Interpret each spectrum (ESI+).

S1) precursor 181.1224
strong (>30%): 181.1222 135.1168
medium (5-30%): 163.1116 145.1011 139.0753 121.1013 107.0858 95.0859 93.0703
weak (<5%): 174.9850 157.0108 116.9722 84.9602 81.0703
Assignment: Small ions: 163.1116 C11H15O+, 135.1168 C10H15+, 107.0858 C8H11+, 95.0859 C7H11+, 93.0703 C7H9+, 81.0703 C6H9+. Elutes at 3.7 min.

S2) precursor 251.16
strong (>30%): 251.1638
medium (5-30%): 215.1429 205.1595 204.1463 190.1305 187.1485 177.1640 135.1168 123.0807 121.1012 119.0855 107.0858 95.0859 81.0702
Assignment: Small ions: 95.0859 C7H11+. Elutes at 3.8 min.

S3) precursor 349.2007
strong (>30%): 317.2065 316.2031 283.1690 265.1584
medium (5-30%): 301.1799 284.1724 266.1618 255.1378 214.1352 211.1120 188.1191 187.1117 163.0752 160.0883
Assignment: No confident match or formula. Elutes at 3.7 min.

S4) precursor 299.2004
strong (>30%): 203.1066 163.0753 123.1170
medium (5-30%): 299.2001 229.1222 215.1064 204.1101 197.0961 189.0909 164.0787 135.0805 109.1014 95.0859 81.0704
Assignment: Small ions: 135.0805 C9H11O+, 123.1170 C9H15+, 109.1014 C8H13+, 95.0859 C7H11+, 81.0704 C6H9+. Elutes at 3.9 min.

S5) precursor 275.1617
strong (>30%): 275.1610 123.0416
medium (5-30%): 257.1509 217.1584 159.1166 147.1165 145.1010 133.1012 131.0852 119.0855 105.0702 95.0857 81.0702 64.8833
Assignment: Small ions: 119.0855 C9H11+, 105.0702 C8H9+, 95.0857 C7H11+, 81.0702 C6H9+. Elutes at 3.8 min.

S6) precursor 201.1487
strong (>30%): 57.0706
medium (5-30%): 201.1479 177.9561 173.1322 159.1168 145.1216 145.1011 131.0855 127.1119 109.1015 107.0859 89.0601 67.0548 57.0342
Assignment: Small ions: 127.1119 C8H15O+, 109.1015 C8H13+, 89.0601 C4H9O2+, 67.0548 C5H7+. Elutes at 3.8 min.

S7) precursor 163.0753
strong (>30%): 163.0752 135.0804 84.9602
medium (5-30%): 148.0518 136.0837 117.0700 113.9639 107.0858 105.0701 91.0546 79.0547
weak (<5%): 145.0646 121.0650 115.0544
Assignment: Small ions: 135.0804 C9H11O+, 117.0700 C9H9+, 107.0858 C8H11+, 105.0701 C8H9+, 91.0546 C7H7+, 79.0547 C6H7+. Elutes at 3.9 min.

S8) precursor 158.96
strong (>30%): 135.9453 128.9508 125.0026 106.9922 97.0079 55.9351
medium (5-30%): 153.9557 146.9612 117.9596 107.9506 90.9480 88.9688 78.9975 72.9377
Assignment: Likely inorganic or metal-containing ion. Elutes at 3.7 min.

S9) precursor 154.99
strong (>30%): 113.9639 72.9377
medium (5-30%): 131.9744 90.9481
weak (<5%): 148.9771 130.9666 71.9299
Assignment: Likely inorganic or metal-containing ion. Elutes at 3.7 min.

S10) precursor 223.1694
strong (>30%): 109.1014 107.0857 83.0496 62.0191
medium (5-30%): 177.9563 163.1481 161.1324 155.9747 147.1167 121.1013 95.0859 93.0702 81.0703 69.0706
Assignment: Small ions: 163.1481 C12H19+, 161.1324 C12H17+, 147.1167 C11H15+, 109.1014 C8H13+, 107.0857 C8H11+, 95.0859 C7H11+, 93.0702 C7H9+, 83.0496 C5H7O+, 81.0703 C6H9+. Elutes at 3.6 min.

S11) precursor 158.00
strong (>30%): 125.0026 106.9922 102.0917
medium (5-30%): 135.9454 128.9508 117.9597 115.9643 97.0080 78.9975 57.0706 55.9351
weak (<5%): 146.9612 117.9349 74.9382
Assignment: Likely inorganic or metal-containing ion. A better scan would help confirm this. Elutes at 3.9 min.

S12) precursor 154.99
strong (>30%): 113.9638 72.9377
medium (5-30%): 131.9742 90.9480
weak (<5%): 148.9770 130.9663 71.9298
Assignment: Likely inorganic or metal-containing ion. Elutes at 3.8 min.

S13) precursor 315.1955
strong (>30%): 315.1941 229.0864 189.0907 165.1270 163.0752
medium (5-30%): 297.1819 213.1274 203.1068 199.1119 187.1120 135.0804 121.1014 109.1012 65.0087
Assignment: Small ions: 135.0804 C9H11O+, 109.1012 C8H13+. Elutes at 3.8 min.

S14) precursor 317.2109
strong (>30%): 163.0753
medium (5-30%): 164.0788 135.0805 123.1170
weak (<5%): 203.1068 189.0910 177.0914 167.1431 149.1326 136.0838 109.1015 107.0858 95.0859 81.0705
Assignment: Small ions: 135.0805 C9H11O+, 123.1170 C9H15+. Elutes at 3.9 min.

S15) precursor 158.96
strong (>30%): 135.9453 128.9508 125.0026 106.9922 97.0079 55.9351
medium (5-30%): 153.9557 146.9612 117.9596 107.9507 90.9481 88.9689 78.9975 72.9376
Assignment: Likely inorganic or metal-containing ion. Elutes at 3.8 min.

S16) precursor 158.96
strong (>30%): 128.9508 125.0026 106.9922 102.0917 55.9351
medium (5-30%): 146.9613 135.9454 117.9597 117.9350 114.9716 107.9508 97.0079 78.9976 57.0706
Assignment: Reads as calcium adduct ion (CaC4H2NO2Na+). Elutes at 3.9 min.

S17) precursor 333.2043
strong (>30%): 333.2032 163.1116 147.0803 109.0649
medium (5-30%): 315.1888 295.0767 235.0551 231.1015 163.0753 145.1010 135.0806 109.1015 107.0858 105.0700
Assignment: Small ions: 163.1116 C11H15O+, 147.0803 C10H11O+, 145.1010 C11H13+, 135.0806 C9H11O+, 109.1015 C8H13+, 109.0649 C7H9O+, 107.0858 C8H11+, 105.0700 C8H9+. Elutes at 3.8 min.

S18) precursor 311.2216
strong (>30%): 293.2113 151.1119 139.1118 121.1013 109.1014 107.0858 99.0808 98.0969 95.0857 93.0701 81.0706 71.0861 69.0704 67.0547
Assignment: Small ions: 151.1119 C10H15O+, 139.1118 C9H15O+, 109.1014 C8H13+, 107.0858 C8H11+, 99.0808 C6H11O+, 98.0969 C6H12N+, 95.0857 C7H11+, 93.0701 C7H9+, 81.0706 C6H9+, 71.0861 C5H11+, 69.0704 C5H9+, 67.0547 C5H7+. Elutes at 4.0 min.

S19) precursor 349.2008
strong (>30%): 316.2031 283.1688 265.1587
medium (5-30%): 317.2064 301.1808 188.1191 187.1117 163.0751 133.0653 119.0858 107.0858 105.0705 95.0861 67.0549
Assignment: Small ions: 119.0858 C9H11+, 107.0858 C8H11+, 105.0705 C8H9+, 95.0861 C7H11+, 67.0549 C5H7+. Elutes at 3.7 min.

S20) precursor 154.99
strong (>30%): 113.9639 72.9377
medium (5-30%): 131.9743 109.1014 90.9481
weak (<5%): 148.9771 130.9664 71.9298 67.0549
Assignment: Likely inorganic or metal-containing ion. Elutes at 3.9 min.

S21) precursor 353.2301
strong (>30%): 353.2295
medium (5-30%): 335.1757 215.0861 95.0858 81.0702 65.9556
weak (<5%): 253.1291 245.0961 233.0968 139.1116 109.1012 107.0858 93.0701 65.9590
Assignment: Small ions: 139.1116 C9H15O+, 109.1012 C8H13+, 107.0858 C8H11+, 95.0858 C7H11+, 93.0701 C7H9+, 81.0702 C6H9+. Elutes at 3.9 min.

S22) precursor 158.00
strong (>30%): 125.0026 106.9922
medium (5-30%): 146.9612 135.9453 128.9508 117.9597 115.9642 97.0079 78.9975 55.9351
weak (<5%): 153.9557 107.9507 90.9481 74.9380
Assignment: Likely inorganic or metal-containing ion. Elutes at 3.8 min.

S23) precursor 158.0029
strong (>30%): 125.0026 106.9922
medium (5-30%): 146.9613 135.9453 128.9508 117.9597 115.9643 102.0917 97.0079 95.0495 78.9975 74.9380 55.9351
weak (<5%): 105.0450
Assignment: No annotation. Elutes at 3.9 min.

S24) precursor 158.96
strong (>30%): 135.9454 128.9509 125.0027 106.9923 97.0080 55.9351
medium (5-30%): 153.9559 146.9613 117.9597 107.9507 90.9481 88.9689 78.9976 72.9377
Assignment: Likely inorganic or metal-containing ion. Elutes at 3.7 min.

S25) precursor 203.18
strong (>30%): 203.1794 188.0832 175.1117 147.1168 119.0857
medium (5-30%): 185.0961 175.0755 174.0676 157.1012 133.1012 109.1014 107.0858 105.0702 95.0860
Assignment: Small ions: 147.1168 C11H15+, 119.0857 C9H11+, 109.1014 C8H13+, 107.0858 C8H11+, 105.0702 C8H9+, 95.0860 C7H11+. Elutes at 3.6 min.

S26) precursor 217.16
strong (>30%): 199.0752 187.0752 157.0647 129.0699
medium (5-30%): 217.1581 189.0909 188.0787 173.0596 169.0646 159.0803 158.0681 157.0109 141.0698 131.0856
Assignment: Small ions: 159.0803 C11H11O+, 131.0856 C10H11+, 129.0699 C10H9+. Elutes at 3.8 min.

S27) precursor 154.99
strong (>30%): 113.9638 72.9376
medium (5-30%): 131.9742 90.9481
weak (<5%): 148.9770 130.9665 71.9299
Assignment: Likely inorganic or metal-containing ion. Elutes at 3.7 min.

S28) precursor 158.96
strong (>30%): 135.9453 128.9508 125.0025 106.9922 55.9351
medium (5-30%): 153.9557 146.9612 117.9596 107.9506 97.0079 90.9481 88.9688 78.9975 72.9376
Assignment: Likely inorganic or metal-containing ion. Elutes at 3.8 min.

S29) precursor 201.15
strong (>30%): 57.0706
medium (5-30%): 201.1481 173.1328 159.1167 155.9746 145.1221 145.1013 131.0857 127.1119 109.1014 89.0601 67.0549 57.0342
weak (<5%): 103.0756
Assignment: Small ions: 173.1328 C13H17+, 159.1167 C12H15+, 145.1221 C8H17O2+, 145.1013 C11H13+, 131.0857 C10H11+, 127.1119 C8H15O+, 109.1014 C8H13+, 89.0601 C4H9O2+, 67.0549 C5H7+. Elutes at 3.7 min.

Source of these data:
Source: Euphorbiaceae
Mass spectrometer: Q-Exactive Plus
Preparation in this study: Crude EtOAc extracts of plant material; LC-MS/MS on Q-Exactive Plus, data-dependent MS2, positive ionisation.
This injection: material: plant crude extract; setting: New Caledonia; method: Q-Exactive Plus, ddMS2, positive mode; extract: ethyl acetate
Study: New Caledonian Euphorbiaceae part2
Accession: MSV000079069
